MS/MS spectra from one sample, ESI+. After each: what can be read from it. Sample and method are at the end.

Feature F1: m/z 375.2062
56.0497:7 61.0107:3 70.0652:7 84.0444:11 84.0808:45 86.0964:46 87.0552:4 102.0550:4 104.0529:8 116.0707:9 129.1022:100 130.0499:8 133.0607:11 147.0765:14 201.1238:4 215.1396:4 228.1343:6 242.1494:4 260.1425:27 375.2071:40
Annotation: [M+H]+ of C16H30N4O4S; a weak lead is Met-Lys-Pro, CSCCC(N)C(=O)NC(CCCCN)C(=O)N1CCCC1C(=O)O or something close to it. Likely class: Carboxylic acids and derivatives. Retention 75 s.
Fragment ions: 375.2071 C16H31N4O4S+ (precursor); 260.1425 C11H22N3O2S+ loss of C5H9NO2; 228.1343 C10H18N3O3+ loss of C6H13NOS; 147.0765 C5H11N2O3+; 133.0607 C4H9N2O3+; 130.0499 C5H8NO3+; 129.1022 C6H13N2O+; 116.0707 C5H10NO2+; 104.0529 C4H10NS+; 86.0964 C5H12N+; 84.0808 C5H10N+; 84.0444 C4H6NO+; 70.0652 C4H8N+; 56.0497 C3H6N+
Structure candidates for C16H30N4O4S [M+H]+, most likely first: 0.38 Met-Lys-Pro, CSCCC(N)C(=O)NC(CCCCN)C(=O)N1CCCC1C(=O)O; 0.62 not listed

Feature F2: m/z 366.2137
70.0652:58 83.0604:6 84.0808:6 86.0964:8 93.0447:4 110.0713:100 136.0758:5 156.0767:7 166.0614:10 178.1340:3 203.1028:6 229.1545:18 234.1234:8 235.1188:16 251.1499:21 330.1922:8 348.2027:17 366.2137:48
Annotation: C17H28N5O4+; most likely C17H27N5O4 as [M+H]+. No structure assigned. Retention 78 s.
Fragment ions: 366.2137 C17H28N5O4+ (precursor); 348.2027 C17H26N5O3+ loss of H2O; 330.1922 C17H24N5O2+ loss of 2 H2O; 251.1499 C12H19N4O2+ loss of C5H9NO2; 235.1188 C11H15N4O2+ loss of C6H13NO2; 234.1234 C12H16N3O2+ loss of C5H12N2O2; 229.1545 C11H21N2O3+ loss of C6H7N3O; 203.1028 C8H15N2O4+ loss of C9H13N3; 166.0614 C7H8N3O2+; 156.0767 C6H10N3O2+; 136.0758 C8H10NO+; 110.0713 C5H8N3+; 93.0447 C5H5N2+; 86.0964 C5H12N+; 84.0808 C5H10N+; 83.0604 C4H7N2+; 70.0652 C4H8N+
Structure candidates for C17H27N5O4 [M+H]+, most likely first: 0.28 CC(C)CC(NC(=O)C1CCCN1C(=O)C(N)Cc1cnc[nH]1)C(=O)O; 0.17 CCC(C)C(NC(=O)C1CCCN1C(=O)C(N)Cc1cnc[nH]1)C(=O)O; 0.55 not listed

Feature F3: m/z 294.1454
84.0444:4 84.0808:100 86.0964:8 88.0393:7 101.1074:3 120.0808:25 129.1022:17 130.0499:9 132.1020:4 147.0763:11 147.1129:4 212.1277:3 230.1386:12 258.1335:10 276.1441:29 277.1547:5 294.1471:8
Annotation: [M+H]+ of C14H19N3O4; probably Phe-Gln, NC(=O)CCC(NC(=O)C(N)Cc1ccccc1)C(=O)O or a near isomer. Likely class: Carboxylic acids and derivatives. Retention 77 s.
Fragment ions: 294.1471 C14H20N3O4+ (precursor); 147.1129 C6H15N2O2+ loss of C8H5NO2; 147.0763 C5H11N2O3+ loss of C9H9NO; 130.0499 C5H8NO3+ loss of C9H12N2O; 129.1022 C6H13N2O+ loss of C8H7NO3; 120.0808 C8H10N+ loss of C6H10N2O4; 88.0393 C3H6NO2+; 86.0964 C5H12N+; 84.0808 C5H10N+
Structure candidates for C14H19N3O4 [M+H]+, most likely first: 0.88 Phe-Gln, NC(=O)CCC(NC(=O)C(N)Cc1ccccc1)C(=O)O; 0.12 not listed

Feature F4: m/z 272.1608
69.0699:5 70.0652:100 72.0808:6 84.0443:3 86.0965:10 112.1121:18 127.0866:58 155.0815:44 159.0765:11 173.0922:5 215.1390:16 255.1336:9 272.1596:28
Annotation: [M+H]+ of C12H21N3O4; a weak lead is Gly-Pro-Val, CC(C)C(NC(=O)C1CCCN1C(=O)CN)C(=O)O or something close to it. Likely class: Polypeptides. Retention 76 s.
Fragment ions: 272.1596 C12H22N3O4+ (precursor); 255.1336 C12H19N2O4+ loss of NH3; 215.1390 C10H19N2O3+ loss of C2H3NO; 173.0922 C7H13N2O3+ loss of C5H9NO; 159.0765 C6H11N2O3+ loss of C6H11NO; 155.0815 C7H11N2O2+ loss of C5H11NO2; 127.0866 C6H11N2O+ loss of C6H11NO3; 112.1121 C7H14N+ loss of C5H8N2O4; 86.0965 C5H12N+ loss of C7H10N2O4; 72.0808 C4H10N+; 70.0652 C4H8N+; 69.0699 C5H9+
Structure candidates for C12H21N3O4 [M+H]+, most likely first: 0.66 Gly-Pro-Val, CC(C)C(NC(=O)C1CCCN1C(=O)CN)C(=O)O; 0.34 not listed

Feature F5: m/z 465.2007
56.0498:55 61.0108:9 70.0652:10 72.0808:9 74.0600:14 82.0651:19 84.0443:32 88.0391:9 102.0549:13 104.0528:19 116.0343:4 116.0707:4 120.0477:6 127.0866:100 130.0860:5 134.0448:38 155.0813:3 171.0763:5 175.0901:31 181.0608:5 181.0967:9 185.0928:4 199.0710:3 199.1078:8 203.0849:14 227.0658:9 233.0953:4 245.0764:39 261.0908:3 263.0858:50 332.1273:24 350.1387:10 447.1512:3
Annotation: Low-mass fragments fit 171.0763 C7H11N2O3+, 127.0866 C6H11N2O+, 102.0549 C4H8NO2+, 88.0391 C3H6NO2+, 84.0443 C4H6NO+, 82.0651 C5H8N+, 74.0600 C3H8NO+, 72.0808 C4H10N+, 70.0652 C4H8N+, 56.0498 C3H6N+. No formula scored well. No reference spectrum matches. Retention 77 s.

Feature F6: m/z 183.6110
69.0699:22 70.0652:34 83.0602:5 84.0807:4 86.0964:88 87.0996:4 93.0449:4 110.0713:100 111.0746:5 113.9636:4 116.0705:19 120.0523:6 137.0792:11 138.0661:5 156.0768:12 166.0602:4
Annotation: No formula scored well. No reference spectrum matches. Retention 81 s.

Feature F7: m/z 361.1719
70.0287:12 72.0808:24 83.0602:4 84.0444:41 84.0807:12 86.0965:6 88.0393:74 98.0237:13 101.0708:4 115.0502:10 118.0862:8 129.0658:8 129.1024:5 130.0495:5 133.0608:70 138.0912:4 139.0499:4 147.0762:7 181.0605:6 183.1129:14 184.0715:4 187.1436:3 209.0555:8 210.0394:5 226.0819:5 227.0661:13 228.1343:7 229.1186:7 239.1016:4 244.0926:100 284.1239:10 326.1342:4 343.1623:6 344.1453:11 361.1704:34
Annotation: [M+H]+ of C14H24N4O7; probably Asp-Gln-Val, CC(C)C(NC(=O)C(CCC(N)=O)NC(=O)C(N)CC(=O)O)C(=O)O or a near isomer. Retention 76 s.
Fragment ions: 361.1704 C14H25N4O7+ (precursor); 344.1453 C14H22N3O7+ loss of NH3; 343.1623 C14H23N4O6+ loss of H2O; 326.1342 C14H20N3O6+ loss of H2O + NH3; 284.1239 C12H18N3O5+ loss of C2H7NO2; 244.0926 C9H14N3O5+ loss of C5H11NO2; 229.1186 C10H17N2O4+ loss of C4H8N2O3; 228.1343 C10H18N3O3+ loss of C4H7NO4; 227.0661 C9H11N2O5+ loss of C5H14N2O2; 226.0819 C9H12N3O4+ loss of C5H13NO3; 184.0715 C7H10N3O3+ loss of C7H15NO4; 183.1129 C9H15N2O2+ loss of C5H10N2O5; 181.0605 C8H9N2O3+ loss of C6H16N2O4; 147.0762 C5H11N2O3+; 139.0499 C6H7N2O2+; 133.0608 C4H9N2O3+; 130.0495 C5H8NO3+; 129.1024 C6H13N2O+; 129.0658 C5H9N2O2+; 118.0862 C5H12NO2+; 115.0502 C4H7N2O2+; 101.0708 C4H9N2O+; 98.0237 C4H4NO2+; 88.0393 C3H6NO2+; 86.0965 C5H12N+; 84.0807 C5H10N+; 84.0444 C4H6NO+; 72.0808 C4H10N+; 70.0287 C3H4NO+
Structure candidates for C14H24N4O7 [M+H]+, most likely first: 0.71 Asp-Gln-Val, CC(C)C(NC(=O)C(CCC(N)=O)NC(=O)C(N)CC(=O)O)C(=O)O; 0.29 not listed

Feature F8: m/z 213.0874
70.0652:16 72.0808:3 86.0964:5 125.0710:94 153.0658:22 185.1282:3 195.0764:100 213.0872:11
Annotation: [M+H]+ of C9H12N2O4; a weak lead is O=C(O)CC1NC(=O)C2CCCN2C1=O or something close to it. Likely class: Carboxylic acids and derivatives. Retention 77 s.
Fragment ions: 213.0872 C9H13N2O4+ (precursor); 195.0764 C9H11N2O3+ loss of H2O; 153.0658 C7H9N2O2+ loss of C2H4O2; 125.0710 C6H9N2O+ loss of C3H4O3; 70.0652 C4H8N+ loss of C5H5NO4
Structure candidates for C9H12N2O4 [M+H]+, most likely first: 0.57 O=C(O)CC1NC(=O)C2CCCN2C1=O; 0.43 not listed

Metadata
Acquired on: Q Exactive
Sample metadata: run type: blank
Dataset: P aeruginosa specialized metabolome
Tags: cystic fibrosis, pseudomonas
